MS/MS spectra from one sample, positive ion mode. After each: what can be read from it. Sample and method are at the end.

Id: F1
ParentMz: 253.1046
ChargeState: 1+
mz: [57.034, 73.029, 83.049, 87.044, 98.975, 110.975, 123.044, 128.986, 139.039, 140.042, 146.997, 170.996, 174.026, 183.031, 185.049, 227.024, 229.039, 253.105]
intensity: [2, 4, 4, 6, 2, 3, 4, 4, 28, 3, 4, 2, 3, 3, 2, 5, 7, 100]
assignment: ["C3H5O+", "C3H5O2+", "C5H7O+", "C4H7O2+", null, null, "C7H7O2+", null, "C7H7O3+", null, null, null, null, null, null, null, null, "precursor"]
Assignment: C11H18NaO5+; most likely C11H18O5 as [M+Na]+. No structure assigned. Observed at 1.2 min.

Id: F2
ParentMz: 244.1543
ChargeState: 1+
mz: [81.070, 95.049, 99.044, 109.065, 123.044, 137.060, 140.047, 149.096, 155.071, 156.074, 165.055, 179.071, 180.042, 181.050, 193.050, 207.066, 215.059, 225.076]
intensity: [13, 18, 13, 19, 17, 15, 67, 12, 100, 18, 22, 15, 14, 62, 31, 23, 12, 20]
assignment: ["C6H9+", "C6H7O+", "C5H7O2+", "C7H9O+", "C7H7O2+", null, "C7H8O3+•", "C10H13O+ (C2H9NO3 lost)", "C8H11O3+ (C4H11NO lost)", null, null, null, null, null, null, null, null, null]
Assignment: C12H22NO4+; most likely C12H18O4 as [M+NH4]+. No structure assigned. Observed at 1.2 min.

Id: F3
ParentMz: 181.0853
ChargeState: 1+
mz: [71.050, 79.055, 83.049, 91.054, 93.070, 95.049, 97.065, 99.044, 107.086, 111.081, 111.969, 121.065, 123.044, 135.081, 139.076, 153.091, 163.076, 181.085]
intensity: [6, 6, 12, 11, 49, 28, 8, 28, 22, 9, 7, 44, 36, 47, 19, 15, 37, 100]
assignment: ["C4H7O+", "C6H7+", "C5H7O+ (C5H6O2 lost)", "C7H7+ (C3H6O3 lost)", "C7H9+ (C3H4O3 lost)", "C6H7O+ (C4H6O2 lost)", "C6H9O+ (C4H4O2 lost)", "C5H7O2+ (C5H6O lost)", "C8H11+ (C2H2O3 lost)", "C7H11O+ (C3H2O2 lost)", null, "C8H9O+ (C2H4O2 lost)", "C7H7O2+ (C3H6O lost)", "C9H11O+ (CH2O2 lost)", "C8H11O2+ (C2H2O lost)", "C9H13O2+ (CO lost)", "C10H11O2+ (H2O lost)", "precursor"]
Assignment: The ion is C10H13O3+. This scan alone may not settle the call. Observed at 1.2 min.

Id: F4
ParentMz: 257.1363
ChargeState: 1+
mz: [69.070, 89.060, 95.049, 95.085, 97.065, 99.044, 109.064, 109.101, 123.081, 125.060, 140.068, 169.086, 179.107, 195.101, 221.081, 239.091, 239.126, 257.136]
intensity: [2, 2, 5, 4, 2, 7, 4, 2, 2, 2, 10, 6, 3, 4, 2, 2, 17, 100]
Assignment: Losses from the precursor: H2O to 239.126. Small ions: 95.085 C7H11+, 89.060 C4H9O2+, 69.070 C5H9+. No formula scored well. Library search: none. Observed at 1.2 min.

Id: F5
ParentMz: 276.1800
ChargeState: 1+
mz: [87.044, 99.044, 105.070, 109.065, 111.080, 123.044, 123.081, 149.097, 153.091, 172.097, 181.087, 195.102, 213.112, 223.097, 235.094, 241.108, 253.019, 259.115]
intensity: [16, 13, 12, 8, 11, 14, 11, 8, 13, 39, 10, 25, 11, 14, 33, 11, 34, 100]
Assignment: Small ions: 105.070 C8H9+, 87.044 C4H7O2+. No formula scored well. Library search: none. Observed at 1.2 min.

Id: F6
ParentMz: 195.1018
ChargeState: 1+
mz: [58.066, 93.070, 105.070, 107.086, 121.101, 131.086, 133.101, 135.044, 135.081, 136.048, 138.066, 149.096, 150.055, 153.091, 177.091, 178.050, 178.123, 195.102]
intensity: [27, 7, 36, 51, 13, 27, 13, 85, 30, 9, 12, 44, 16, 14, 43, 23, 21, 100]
assignment: [null, "C7H9+", "C8H9+ (C3H6O3 lost)", "C8H11+ (C3H4O3 lost)", null, "C10H11+ (CH2O2 + H2O lost)", "C10H13+ (CH2O3 lost)", "C8H7O2+ (C3H8O lost)", "C9H11O+ (C2H4O2 lost)", null, null, "C10H13O+ (CH2O2 lost)", null, "C9H13O2+ (C2H2O lost)", "C11H13O2+ (H2O lost)", null, null, "precursor"]
Assignment: C11H15O3+; most likely C11H14O3 as [M+H]+. No structure assigned. Observed at 1.2 min.

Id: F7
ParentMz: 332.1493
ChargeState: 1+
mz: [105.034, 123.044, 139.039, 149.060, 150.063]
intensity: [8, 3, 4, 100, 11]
assignment: ["C7H5O+", null, "C7H7O3+", "C9H9O2+", null]
Assignment: [M+NH4]+ of C18H18O5; best candidate, uncertain: Diethylene glycol dibenzoate, O=C(OCCOCCOC(=O)c1ccccc1)c1ccccc1. Class: Benzene and substituted derivatives. Observed at 1.2 min.
Structure candidates for C18H18O5 [M+NH4]+, most likely first: Diethylene glycol dibenzoate, O=C(OCCOCCOC(=O)c1ccccc1)c1ccccc1: 70% | not listed: 30%

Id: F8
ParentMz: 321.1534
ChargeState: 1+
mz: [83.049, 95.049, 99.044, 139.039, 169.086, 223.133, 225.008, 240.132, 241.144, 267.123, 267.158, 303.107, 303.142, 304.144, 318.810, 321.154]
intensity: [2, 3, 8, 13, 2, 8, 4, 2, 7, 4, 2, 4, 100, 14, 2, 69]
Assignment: Losses from the precursor: H2O to 303.142. Candidate ion formulas, none certain: C13H22N4NaO4+ 0.22. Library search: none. Observed at 1.3 min.

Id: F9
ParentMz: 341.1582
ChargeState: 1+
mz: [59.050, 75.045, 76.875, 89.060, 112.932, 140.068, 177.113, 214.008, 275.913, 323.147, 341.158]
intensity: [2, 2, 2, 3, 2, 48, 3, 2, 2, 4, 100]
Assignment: Small ions: 89.060 C4H9O2+. Candidate ion formulas, none certain: C11H26N4O6P+ 0.09. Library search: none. Observed at 1.3 min.

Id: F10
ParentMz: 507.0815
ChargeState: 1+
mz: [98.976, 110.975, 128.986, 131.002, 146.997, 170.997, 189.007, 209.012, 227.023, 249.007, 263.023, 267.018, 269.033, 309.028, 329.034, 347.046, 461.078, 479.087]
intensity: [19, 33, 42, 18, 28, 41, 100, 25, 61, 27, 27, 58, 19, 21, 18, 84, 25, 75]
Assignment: Reads as metal adduct ion. Observed at 1.3 min.

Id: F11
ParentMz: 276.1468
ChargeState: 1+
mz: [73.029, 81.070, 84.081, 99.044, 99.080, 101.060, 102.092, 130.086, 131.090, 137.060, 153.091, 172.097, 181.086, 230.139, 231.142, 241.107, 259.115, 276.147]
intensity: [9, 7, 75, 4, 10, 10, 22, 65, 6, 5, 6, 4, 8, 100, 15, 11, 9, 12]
assignment: ["C3H5O2+", "C6H9+", "C5H10N+", null, "C6H11O+", "C5H9O2+", "C5H12NO+", "C6H12NO2+", null, "C8H9O2+", "C9H13O2+", null, null, "C12H16N5+ (CH2O2 lost)", null, null, null, "precursor"]
Assignment: Ion formula probably C13H18N5O2+. Observed at 1.3 min.

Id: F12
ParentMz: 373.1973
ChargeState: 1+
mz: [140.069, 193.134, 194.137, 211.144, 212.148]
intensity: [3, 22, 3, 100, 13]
assignment: [null, "C11H17N2O+", null, "C11H19N2O2+", null]
Assignment: Ion formula probably C17H29N2O7+. Observed at 1.4 min.

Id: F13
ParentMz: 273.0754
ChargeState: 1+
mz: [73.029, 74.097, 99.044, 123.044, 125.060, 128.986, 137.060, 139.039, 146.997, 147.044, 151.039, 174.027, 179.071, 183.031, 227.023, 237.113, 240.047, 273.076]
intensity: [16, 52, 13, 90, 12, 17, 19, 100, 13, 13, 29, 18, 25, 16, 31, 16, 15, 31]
assignment: ["C3H5O2+", null, "C5H7O2+", "C7H7O2+", "C7H9O2+", null, "C8H9O2+", "C7H7O3+", null, "C9H7O2+", "C8H7O3+", null, null, null, null, null, null, "precursor"]
Assignment: The ion is C15H13O5+. This scan alone may not settle the call. Observed at 1.4 min.
Structure candidates, most likely first: epicatechin, Oc1cc(O)c2c(c1)OC(c1ccc(O)c(O)c1)C(O)C2 as [M+H-H2O]+: 12% | Glycinol, Oc1ccc2c(c1)OCC1(O)c3ccc(O)cc3OC21 as [M+H]+: 3% | not listed: 85%

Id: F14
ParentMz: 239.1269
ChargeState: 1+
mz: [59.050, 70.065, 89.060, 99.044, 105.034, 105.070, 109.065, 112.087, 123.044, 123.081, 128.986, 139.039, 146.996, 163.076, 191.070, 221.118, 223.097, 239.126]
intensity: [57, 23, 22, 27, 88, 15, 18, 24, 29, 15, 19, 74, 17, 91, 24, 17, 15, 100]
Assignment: Losses from the precursor: H2O to 221.118. Small ions: 105.070 C8H9+, 89.060 C4H9O2+, 70.065 C4H8N+, 59.050 C3H7O+. No formula scored well. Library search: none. Observed at 1.4 min.

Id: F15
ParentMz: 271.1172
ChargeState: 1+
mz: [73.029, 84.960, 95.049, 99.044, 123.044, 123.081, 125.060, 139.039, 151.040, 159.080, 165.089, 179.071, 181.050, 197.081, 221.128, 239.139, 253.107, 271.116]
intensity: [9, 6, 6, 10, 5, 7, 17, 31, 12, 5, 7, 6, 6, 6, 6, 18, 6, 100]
assignment: ["C3H5O2+", null, "C6H7O+", "C5H7O2+", "C7H7O2+", null, "C7H9O2+", "C7H7O3+", "C8H7O3+", "C11H11O+", null, "C10H11O3+ (C3H8O3 lost)", "C9H9O4+ (C4H10O2 lost)", "C10H13O4+ (C3H6O2 lost)", null, null, "C13H17O5+ (H2O lost)", "precursor"]
Assignment: Ion formula probably C13H19O6+. This scan alone may not settle the call. Observed at 1.4 min.
Structure candidates for C13H18O6 [M+H]+, most likely first: COC(=O)C1=COC(C)C(C=O)C1CC1OCCO1: 22% | not listed: 78%

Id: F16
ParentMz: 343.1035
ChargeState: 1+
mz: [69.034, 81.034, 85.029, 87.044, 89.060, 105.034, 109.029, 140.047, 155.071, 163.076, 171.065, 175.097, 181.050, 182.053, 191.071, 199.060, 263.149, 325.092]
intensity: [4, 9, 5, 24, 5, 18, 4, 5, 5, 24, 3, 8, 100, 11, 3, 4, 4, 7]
assignment: ["C4H5O+", "C5H5O+", "C4H5O2+", "C4H7O2+", "C4H9O2+", "C7H5O+", "C6H5O2+", null, "C8H11O3+", "C10H11O2+", null, "C8H15O4+", "C9H9O4+", null, null, null, null, "C15H17O8+ (H2O lost)"]
Assignment: Tentatively COc1cc(C(=O)OCC2OC(O)C(O)C(O)C2O)cc(OC)c1O or a related isomer (C15H20O10, [M+H-H2O]+). Class: Tannins. Observed at 1.4 min.
Structure candidates, most likely first: COc1cc(C(=O)OCC2OC(O)C(O)C(O)C2O)cc(OC)c1O as [M+H-H2O]+: 55% | Benzoic acid + 1O, 2MeO, O-Hex, COc1cc(C(=O)OC2OC(CO)C(O)C(O)C2O)cc(OC)c1O as [M+H-H2O]+: 9% | COc1cc2cc(OC)c1OC1OC(COC2=O)C(O)C(O)C1O as [M+H]+: 3% | not listed: 33%

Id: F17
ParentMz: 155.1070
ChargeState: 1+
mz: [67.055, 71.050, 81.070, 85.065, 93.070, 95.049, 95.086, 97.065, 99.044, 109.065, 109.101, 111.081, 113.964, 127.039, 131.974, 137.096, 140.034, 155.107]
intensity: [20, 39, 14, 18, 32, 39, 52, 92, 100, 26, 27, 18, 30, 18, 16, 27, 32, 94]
assignment: ["C5H7+ (C4H8O2 lost)", "C4H7O+ (C5H8O lost)", "C6H9+ (C3H6O2 lost)", "C5H9O+ (C4H6O lost)", "C7H9+ (C2H6O2 lost)", "C6H7O+ (C3H8O lost)", "C7H11+ (C2H4O2 lost)", "C6H9O+ (C3H6O lost)", "C5H7O2+ (C4H8 lost)", "C7H9O+ (C2H6O lost)", "C8H13+ (CH2O2 lost)", "C7H11O+ (C2H4O lost)", null, null, null, "C9H13O+ (H2O lost)", null, "precursor"]
Assignment: C9H15O2+; most likely C9H14O2 as [M+H]+. No structure assigned. Observed at 1.4 min.

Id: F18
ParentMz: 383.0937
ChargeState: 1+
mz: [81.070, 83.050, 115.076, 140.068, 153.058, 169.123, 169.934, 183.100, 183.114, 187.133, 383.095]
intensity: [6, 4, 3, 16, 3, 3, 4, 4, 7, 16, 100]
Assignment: The ion is C15H20NaO10+. This scan alone may not settle the call. Observed at 1.4 min.

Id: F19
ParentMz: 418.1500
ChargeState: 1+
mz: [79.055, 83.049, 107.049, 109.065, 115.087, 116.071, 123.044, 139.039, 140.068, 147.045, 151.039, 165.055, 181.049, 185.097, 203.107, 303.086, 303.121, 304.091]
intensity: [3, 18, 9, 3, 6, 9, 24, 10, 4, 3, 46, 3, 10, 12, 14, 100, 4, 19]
assignment: [null, "C5H7O+", "C7H7O+", null, null, "C5H10NO2+", "C7H7O2+", "C7H7O3+", null, null, "C8H7O3+", null, "C9H9O4+", "C13H13O+", "C13H15O2+", "C16H15O6+", null, null]
Assignment: Ion formula probably C21H24NO8+. Observed at 1.4 min.

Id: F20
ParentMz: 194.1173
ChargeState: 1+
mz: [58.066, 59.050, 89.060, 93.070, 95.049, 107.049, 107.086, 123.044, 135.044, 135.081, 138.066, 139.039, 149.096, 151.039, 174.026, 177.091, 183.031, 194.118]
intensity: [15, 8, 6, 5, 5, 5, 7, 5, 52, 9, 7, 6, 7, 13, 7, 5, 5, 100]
assignment: ["C3H8N+", "C3H7O+", null, "C7H9+", "C6H7O+ (C5H9NO lost)", "C7H7O+ (C4H9NO lost)", "C8H11+ (C3H5NO2 lost)", "C7H7O2+ (C4H9N lost)", "C8H7O2+ (C3H9N lost)", "C9H11O+ (C2H5NO lost)", null, null, "C10H13O+ (CH3NO lost)", null, null, "C11H13O2+ (NH3 lost)", null, "precursor"]
Assignment: C11H16NO2+; most likely C11H15NO2 as [M+H]+. No structure assigned. Observed at 1.5 min.

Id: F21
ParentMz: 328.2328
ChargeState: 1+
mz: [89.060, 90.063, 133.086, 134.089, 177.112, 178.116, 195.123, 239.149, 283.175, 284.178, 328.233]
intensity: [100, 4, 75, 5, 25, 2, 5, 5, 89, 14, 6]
assignment: ["C4H9O2+", null, "C6H13O3+", null, "C8H17O4+", null, "C8H19O5+", "C10H23O6+ (C4H11NO lost)", "C12H27O7+ (C2H7N lost)", null, "precursor"]
Assignment: [M+NH4]+ of C14H30O7; best candidate, uncertain: CCOCCOCCOCCOCCOCCOCCO. Class: Organooxygen compounds. Observed at 1.5 min.
Structure candidates for C14H30O7 [M+NH4]+, most likely first: CCOCCOCCOCCOCCOCCOCCO: 63% | not listed: 37%

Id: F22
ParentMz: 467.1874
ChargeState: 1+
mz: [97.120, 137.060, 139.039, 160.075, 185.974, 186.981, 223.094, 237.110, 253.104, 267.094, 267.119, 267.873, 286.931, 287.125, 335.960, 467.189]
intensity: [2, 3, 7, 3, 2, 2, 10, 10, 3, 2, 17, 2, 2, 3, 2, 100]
assignment: [null, "C8H9O2+", "C7H7O3+", null, null, null, "C10H16NaO4+", "C11H18NaO4+", "C11H18NaO5+", null, "C12H20NaO5+", null, null, "C15H20NaO4+", null, "precursor"]
Assignment: Ion formula probably C21H32NaO10+. This scan alone may not settle the call. Observed at 1.5 min.

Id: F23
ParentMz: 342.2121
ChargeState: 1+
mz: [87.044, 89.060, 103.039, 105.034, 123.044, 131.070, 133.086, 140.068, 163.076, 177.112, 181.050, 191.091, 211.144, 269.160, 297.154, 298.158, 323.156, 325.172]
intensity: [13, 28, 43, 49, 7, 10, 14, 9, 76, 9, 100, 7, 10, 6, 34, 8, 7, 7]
assignment: ["C4H7O2+", "C4H9O2+", "C4H7O3+", "C7H5O+", "C7H7O2+", "C6H11O3+", "C6H13O3+", null, "C10H11O2+", "C8H17O4+", "C9H9O4+", null, null, "C11H25O7+ (C3H7NO lost)", "C12H25O8+ (C2H7N lost)", null, null, null]
Assignment: C14H32NO8+; most likely C14H28O8 as [M+NH4]+. No structure assigned. Observed at 1.5 min.
Structure candidates for C14H28O8 [M+NH4]+, most likely first: CCOC(=O)COCCOCCOCCOCCOCCO: 12% | not listed: 88%

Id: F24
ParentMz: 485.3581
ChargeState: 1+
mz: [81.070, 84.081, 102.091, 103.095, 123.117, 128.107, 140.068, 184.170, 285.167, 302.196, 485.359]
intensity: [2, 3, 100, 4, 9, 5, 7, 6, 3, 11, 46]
assignment: [null, null, "C5H12NO+", null, "C9H15+", "C7H14NO+", null, "C11H22NO+", null, "C15H28NO5+", "precursor"]
Assignment: Likely CC1(C)CC(OC(=O)CCC(=O)OC2CC(C)(C)N(CCO)C(C)(C)C2)CC(C)(C)N1CCO (C26H48N2O6, [M+H]+). Class: Piperidines. Observed at 1.5 min.
Structure candidates for C26H48N2O6 [M+H]+, most likely first: CC1(C)CC(OC(=O)CCC(=O)OC2CC(C)(C)N(CCO)C(C)(C)C2)CC(C)(C)N1CCO: 72% | CCON1C(C)(C)CC(OC(=O)CCC(=O)OC2CC(C)(C)N(OCC)C(C)(C)C2)CC1(C)C: 4% | not listed: 24%

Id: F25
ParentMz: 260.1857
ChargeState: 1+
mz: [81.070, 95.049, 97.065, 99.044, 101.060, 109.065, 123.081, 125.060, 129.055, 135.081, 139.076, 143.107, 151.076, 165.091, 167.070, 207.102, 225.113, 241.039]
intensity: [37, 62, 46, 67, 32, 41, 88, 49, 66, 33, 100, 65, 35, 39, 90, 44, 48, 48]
assignment: ["C6H9+", "C6H7O+", "C6H9O+", "C5H7O2+", "C5H9O2+", "C7H9O+", null, "C7H9O2+", "C6H9O3+", "C9H11O+", "C8H11O2+", "C8H15O2+", null, "C10H13O2+ (C3H13NO2 lost)", null, null, null, null]
Assignment: C13H26NO4+; most likely C13H22O4 as [M+NH4]+. No structure assigned. This scan alone may not settle the call. Observed at 1.5 min.

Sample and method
Source: Homo sapiens
Mass spectrometer: Q Exactive
Material: arm skin swab
Time: day 14
Extract: ethanol-water (9:1)
Method: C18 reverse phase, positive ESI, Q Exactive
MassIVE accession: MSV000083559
